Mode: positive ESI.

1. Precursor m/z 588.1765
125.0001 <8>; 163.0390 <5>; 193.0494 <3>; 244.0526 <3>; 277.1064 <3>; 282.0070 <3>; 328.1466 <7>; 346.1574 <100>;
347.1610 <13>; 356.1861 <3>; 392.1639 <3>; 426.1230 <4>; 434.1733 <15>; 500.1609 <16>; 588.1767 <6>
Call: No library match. Formula candidates: C25H36NO11P2+ 0.11. Retention 337 s.

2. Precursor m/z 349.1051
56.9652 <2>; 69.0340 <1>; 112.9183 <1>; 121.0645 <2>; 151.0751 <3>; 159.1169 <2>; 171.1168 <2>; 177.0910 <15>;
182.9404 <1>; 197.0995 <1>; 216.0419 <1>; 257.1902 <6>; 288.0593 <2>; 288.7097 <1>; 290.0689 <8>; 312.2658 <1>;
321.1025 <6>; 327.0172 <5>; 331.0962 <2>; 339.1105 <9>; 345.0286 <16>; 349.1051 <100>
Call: Ion formula C19H18NaO5+; adduct and structure open. Another ion of the same compound would help confirm this. Retention 344 s.

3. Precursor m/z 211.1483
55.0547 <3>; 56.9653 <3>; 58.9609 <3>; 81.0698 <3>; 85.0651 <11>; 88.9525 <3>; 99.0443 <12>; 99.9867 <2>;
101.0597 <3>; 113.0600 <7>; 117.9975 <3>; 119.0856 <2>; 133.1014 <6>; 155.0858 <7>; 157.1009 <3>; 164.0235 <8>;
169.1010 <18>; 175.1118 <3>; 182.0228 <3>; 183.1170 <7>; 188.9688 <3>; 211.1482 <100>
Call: Ion formula probably C16H19+. This spectrum alone may not be enough to confirm it. Retention 343 s.

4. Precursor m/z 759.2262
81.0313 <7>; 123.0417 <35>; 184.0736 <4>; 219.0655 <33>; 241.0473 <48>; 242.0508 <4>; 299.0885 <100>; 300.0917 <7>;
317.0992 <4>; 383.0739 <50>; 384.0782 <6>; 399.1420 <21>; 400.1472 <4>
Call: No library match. Formula candidates: C38H40NaO15+ 0.59. The first would be C38H40O15 as [M+Na]+. Assuming C38H40NaO15+: peaks explained: 399.1420 C20H24NaO7+, 383.0739 C18H16NaO8+, 299.0885 C15H16NaO5+, 241.0473 C12H10NaO4+, 219.0655 C12H11O4+, 123.0417 C5H8NaO2+, 81.0313 C3H6NaO+. Retention 365 s.

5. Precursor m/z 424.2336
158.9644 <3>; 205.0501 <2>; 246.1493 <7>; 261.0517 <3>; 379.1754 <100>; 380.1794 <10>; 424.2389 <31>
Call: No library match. Formula candidates: C22H34NO7+ 0.55. Assuming C22H34NO7+: fragments: 379.1754 C20H27O7+, 246.1493 C15H20NO2+. Neutral losses: C2H7N to 379.1754. Retention 369 s.

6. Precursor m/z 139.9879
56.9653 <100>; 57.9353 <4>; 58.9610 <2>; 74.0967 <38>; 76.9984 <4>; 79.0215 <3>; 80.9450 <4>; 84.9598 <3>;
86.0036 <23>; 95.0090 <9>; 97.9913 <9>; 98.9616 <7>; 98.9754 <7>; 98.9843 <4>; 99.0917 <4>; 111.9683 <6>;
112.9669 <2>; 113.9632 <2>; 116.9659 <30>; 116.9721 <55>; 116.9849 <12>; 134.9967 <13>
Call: Reads as inorganic or metal-containing ion. Retention 409 s.

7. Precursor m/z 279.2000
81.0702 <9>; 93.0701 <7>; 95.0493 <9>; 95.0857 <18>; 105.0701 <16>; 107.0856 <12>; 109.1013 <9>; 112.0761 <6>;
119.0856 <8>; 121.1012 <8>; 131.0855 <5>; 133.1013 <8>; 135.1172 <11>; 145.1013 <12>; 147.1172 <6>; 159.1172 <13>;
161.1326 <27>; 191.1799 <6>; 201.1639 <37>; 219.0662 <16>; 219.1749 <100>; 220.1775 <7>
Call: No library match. Formula: undetermined. Retention 415 s.

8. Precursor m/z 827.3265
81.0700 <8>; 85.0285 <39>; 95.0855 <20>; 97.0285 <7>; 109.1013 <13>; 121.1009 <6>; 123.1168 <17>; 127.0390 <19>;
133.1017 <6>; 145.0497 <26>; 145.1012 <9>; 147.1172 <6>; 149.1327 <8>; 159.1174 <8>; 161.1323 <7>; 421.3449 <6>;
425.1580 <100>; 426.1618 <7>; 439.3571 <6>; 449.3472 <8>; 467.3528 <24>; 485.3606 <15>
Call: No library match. Formula: undetermined. Small ions: 161.1323 C12H17+, 159.1174 C12H15+, 149.1327 C11H17+, 147.1172 C11H15+, 145.1012 C11H13+, 145.0497 C6H9O4+, 133.1017 C10H13+, 127.0390 C6H7O3+, 123.1168 C9H15+, 121.1009 C9H13+, 109.1013 C8H13+, 97.0285 C5H5O2+, 95.0855 C7H11+, 85.0285 C4H5O2+, 81.0700 C6H9+. Retention 348 s.

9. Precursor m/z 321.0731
306.0494 <42> C16H11NaO5+•; 307.0531 <5>; 321.0733 <100> C17H14NaO5+ precursor
Call: Ion C17H14NaO5+, likely [M+Na]+ of C17H14O5; structure open. A better scan would help confirm this. Retention 413 s.

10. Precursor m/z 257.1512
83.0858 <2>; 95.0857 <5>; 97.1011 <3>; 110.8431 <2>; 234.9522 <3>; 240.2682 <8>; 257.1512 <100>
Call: Ion formula C15H22NaO2+; adduct and structure open. Another ion of the same compound would help confirm this. Retention 422 s.

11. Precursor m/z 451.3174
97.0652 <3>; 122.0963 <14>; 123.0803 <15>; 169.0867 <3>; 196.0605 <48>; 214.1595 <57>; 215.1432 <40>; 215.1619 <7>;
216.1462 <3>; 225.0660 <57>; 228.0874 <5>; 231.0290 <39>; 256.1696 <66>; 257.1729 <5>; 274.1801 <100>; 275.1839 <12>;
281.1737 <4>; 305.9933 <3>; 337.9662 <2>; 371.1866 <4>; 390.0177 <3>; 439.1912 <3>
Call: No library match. Formula: undetermined. Small ions: 123.0803 C8H11O+, 122.0963 C8H12N+. Retention 327 s.

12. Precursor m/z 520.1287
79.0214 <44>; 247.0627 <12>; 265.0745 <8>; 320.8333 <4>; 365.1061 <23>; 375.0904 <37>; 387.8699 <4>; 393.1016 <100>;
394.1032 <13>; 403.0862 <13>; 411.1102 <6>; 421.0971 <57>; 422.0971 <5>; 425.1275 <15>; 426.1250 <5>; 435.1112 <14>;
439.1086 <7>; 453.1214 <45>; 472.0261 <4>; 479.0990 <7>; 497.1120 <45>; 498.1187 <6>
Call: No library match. Formula candidates: C24H26NO10S+ 0.13. Retention 405 s.

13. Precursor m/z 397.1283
91.0542 <3>; 132.0808 <7>; 146.0603 <3>; 165.0548 <100> C9H9O3+; 166.0583 <5>; 202.0497 <3>; 282.0883 <12> C17H14O4+•; 292.1082 <2>;
313.1062 <15> C18H17O5+ (loss of C4H4O2); 323.1189 <2>; 380.1395 <2>
Call: Tentatively CC=CC1=CC2=CC(=O)C(C)(OC(=O)c3c(C)cc(O)cc3OC)C(=O)C2=CO1 (C22H20O7, [M+H]+). Retention 359 s.
Structure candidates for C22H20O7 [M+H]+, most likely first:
  CC=CC1=CC2=CC(=O)C(C)(OC(=O)c3c(C)cc(O)cc3OC)C(=O)C2=CO1 (0.61)
  something else (0.39)

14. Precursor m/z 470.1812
107.0493 <11> C7H7O+; 155.0851 <7> C12H11+; 161.0959 <8> C11H13O+; 173.0960 <83> C12H13O+; 179.1076 <7> C11H15O2+; 191.1069 <100> C12H15O2+; 203.0339 <34> C11H7O4+; 207.1399 <8>;
253.1320 <7>; 275.0700 <15> C18H11O3+; 293.0817 <10> C18H13O4+; 309.0763 <9> C18H13O5+; 319.1316 <8>; 329.1158 <13>; 335.1284 <14> C21H19O4+; 347.1278 <16> C22H19O4+;
353.1379 <8> C21H21O5+; 363.1224 <36> C22H19O5+; 369.0982 <9> C20H17O7+; 423.1415 <11>; 441.1555 <28> C24H25O8+ (loss of CH3N); 447.0750 <8>
Call: Ion C25H28NO8+, likely [M+NH4]+ of C25H24O8; structure open. Retention 405 s.

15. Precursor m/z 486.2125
59.9130 <7>; 63.9688 <6>; 74.0970 <10>; 92.9921 <8>; 105.0442 <7>; 107.9611 <8>; 143.9338 <8>; 163.0126 <10>;
173.0962 <17> C12H13O+; 191.1068 <100> C12H15O2+; 256.2729 <9>; 332.0791 <8>; 409.1040 <10>; 458.1004 <13>; 459.0981 <14>; 474.4726 <9>
Call: Ion formula probably C26H32NO8+. Retention 403 s.

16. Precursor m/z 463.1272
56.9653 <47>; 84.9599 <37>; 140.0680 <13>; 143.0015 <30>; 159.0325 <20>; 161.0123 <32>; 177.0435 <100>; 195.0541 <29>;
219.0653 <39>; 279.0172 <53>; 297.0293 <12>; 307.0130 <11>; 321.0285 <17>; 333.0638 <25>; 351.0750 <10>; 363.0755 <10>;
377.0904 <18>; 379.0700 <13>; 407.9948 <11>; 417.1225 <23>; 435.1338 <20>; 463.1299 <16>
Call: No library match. Formula: undetermined. Neutral losses: CO to 435.1338, CH2O2 to 417.1225. Retention 373 s.

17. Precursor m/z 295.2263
55.0548 <12> C4H7+; 67.0546 <21> C5H7+; 69.0703 <11> C5H9+; 71.0858 <32> C5H11+; 81.0700 <24> C6H9+; 83.0856 <15> C6H11+; 90.9766 <16>; 93.0700 <21> C7H9+;
95.0855 <22> C7H11+; 97.1012 <14> C7H13+; 99.0806 <21> C6H11O+; 107.0855 <19> C8H11+; 111.0804 <16> C7H11O+; 125.0962 <18> C8H13O+; 133.1011 <12> C10H13+; 147.1173 <12> C11H15+;
151.1121 <21> C10H15O+; 161.1328 <12> C12H17+; 165.1274 <13> C11H17O+; 263.1752 <100>; 277.2154 <45> C18H29O2+ (loss of H2O); 295.2261 <14> C18H31O3+ precursor
Call: Ion formula C18H31O3+; adduct and structure open. Retention 361 s.

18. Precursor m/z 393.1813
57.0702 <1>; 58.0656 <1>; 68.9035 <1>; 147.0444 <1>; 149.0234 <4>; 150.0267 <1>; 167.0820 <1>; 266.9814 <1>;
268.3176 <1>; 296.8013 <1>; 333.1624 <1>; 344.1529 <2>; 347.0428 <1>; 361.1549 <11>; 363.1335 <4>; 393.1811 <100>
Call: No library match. Formula candidates: C23H25N2O4+ 0.76. The first would be C23H24N2O4 as [M+H]+. Assuming C23H25N2O4+: main product ions: 363.1335 C21H19N2O4+, 361.1549 C22H21N2O3+, 167.0820 C8H11N2O2+, 149.0234 C8H5O3+, 147.0444 C9H7O2+, 58.0656 C3H8N+, 57.0702 C4H9+. Neutral losses: CH4O to 361.1549. Retention 328 s.

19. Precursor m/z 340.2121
57.0704 <79> C4H9+; 81.0699 <2>; 85.0649 <100> C5H9O+; 95.0855 <17> C7H11+; 105.0701 <3>; 121.0654 <3>; 123.0804 <49> C8H11O+; 133.0649 <3>;
161.1322 <2>; 189.1275 <4> C13H17O+; 207.1377 <4> C13H19O2+; 308.0915 <7>; 340.2159 <3> C18H30NO5+ precursor
Call: Ion formula probably C18H30NO5+. Retention 328 s.

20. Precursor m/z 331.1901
91.0543 <7> C7H7+; 117.0699 <8> C9H9+; 129.0699 <9> C10H9+; 131.0492 <12> C9H7O+; 131.0856 <4>; 137.0598 <100> C8H9O2+; 138.0629 <4>; 143.0857 <3>;
145.0647 <2>; 163.0755 <36> C10H11O2+; 164.0791 <2>; 171.1169 <21> C13H15+; 177.0910 <11> C11H13O2+; 191.1068 <5> C12H15O2+; 217.1223 <2>; 291.0624 <33>;
295.1686 <5> C20H23O2+ (loss of 2 H2O)
Call: [M+H]+ of C20H26O4; probably 1-(4-hydroxy-3-methoxyphenyl)-7-phenylheptane-3,5-diol, COc1cc(CCC(O)CC(O)CCc2ccccc2)ccc1O or a near isomer. Likely class: Diarylheptanoids. Retention 400 s.
Structure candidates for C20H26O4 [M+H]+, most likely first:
  1-(4-hydroxy-3-methoxyphenyl)-7-phenylheptane-3,5-diol, COc1cc(CCC(O)CC(O)CCc2ccccc2)ccc1O (0.34)
  something else (0.66)

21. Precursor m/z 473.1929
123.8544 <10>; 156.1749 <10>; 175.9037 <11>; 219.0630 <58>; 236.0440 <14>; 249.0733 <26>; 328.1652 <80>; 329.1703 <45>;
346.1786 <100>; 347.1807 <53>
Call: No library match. Formula candidates: C19H34N2NaO8S+ 0.34. Small ions: 156.1749 C10H22N+. Retention 381 s.

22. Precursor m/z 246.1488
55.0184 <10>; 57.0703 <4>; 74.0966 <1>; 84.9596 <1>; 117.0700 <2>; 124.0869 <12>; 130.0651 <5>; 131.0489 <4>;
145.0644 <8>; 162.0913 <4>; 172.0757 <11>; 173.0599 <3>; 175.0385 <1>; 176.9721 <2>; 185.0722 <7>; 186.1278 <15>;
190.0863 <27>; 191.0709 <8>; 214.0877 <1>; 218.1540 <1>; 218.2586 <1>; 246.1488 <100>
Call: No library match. Formula: undetermined. Neutral losses: C4H8 to 190.0863, C2H4O2 to 186.1278. Small ions: 130.0651 C9H8N+, 124.0869 C6H10N3+, 117.0700 C9H9+, 57.0703 C4H9+, 55.0184 C3H3O+. Retention 403 s.

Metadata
MS platform: Q-Exactive plus
Method: MS1 resolution 35K, TOP4
Material: NIH standard mixture
Dose: concentration level 1
Run type: standard
Data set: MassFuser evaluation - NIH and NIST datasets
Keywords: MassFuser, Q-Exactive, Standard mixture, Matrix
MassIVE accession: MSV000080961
